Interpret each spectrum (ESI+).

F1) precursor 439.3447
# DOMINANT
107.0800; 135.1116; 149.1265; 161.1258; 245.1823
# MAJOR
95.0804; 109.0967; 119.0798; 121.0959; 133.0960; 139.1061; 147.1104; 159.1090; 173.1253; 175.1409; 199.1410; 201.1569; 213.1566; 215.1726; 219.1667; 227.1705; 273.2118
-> By mass alone: 135.1116 C5H15N2O2+, 133.0960 C5H13N2O2+, 121.0959 C4H13N2O2+, 107.0800 C3H11N2O2+. Elutes at 7.4 min.

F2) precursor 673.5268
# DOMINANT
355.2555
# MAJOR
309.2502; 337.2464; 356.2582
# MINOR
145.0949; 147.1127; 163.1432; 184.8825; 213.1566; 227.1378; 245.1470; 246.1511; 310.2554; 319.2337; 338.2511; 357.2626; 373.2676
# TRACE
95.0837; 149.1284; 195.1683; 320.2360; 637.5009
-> By mass alone: 163.1432 C7H19N2O2+. Ranked ion formulas (unconfirmed): C35H75N2NaO6P+, score 0.11. Elutes at 9.3 min.

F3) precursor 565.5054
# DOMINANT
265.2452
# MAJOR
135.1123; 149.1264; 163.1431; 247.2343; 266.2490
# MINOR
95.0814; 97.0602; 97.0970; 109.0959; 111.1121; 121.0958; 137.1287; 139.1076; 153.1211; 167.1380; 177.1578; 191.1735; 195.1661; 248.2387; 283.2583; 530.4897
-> By mass alone: 163.1431 C7H19N2O2+, 121.0958 C4H13N2O2+. Elutes at 8.4 min.

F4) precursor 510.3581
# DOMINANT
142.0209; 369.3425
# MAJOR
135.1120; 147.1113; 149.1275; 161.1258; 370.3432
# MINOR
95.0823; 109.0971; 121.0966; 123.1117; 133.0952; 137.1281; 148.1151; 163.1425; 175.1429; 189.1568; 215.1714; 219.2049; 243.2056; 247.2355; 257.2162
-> By mass alone: 163.1425 C7H19N2O2+, 149.1275 C6H17N2O2+, 147.1113 C6H15N2O2+, 135.1120 C5H15N2O2+. Elutes at 7.9 min.

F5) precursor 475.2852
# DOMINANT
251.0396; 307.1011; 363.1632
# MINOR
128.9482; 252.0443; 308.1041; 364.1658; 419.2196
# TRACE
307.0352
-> Best ion formula, uncertain: C28H43O4S+. This ion alone may not settle the call. Elutes at 7.9 min.
Fragment ions: 307.1011 C16H19O4S+ | 363.1632 C20H27O4S+

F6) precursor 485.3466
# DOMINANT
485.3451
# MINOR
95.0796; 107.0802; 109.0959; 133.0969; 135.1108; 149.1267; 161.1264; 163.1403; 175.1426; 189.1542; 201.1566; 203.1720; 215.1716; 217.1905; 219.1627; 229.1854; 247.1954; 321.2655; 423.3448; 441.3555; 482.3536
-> Neutral losses: CO2 to 441.3555. By mass alone: 107.0802 C3H11N2O2+. Elutes at 7.2 min.

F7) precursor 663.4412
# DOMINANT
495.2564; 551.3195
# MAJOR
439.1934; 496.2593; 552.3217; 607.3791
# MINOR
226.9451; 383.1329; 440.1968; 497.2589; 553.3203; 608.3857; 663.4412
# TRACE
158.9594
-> Neutral losses: C4H8 to 607.3791. Ranked ion formulas (unconfirmed): C45H59O4+, score 0.25; C36H64NaO9+, score 0.18. Elutes at 10.9 min.

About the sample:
Sample origin: Homo sapiens
Instrument: maXis
Preparation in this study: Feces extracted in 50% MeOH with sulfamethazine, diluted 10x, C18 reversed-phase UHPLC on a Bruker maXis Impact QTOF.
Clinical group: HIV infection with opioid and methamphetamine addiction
Treatment: no buffer
Extract: 50% methanol
Material: feces
Method: C18 RP-UHPLC, Bruker maXis Impact
Dataset: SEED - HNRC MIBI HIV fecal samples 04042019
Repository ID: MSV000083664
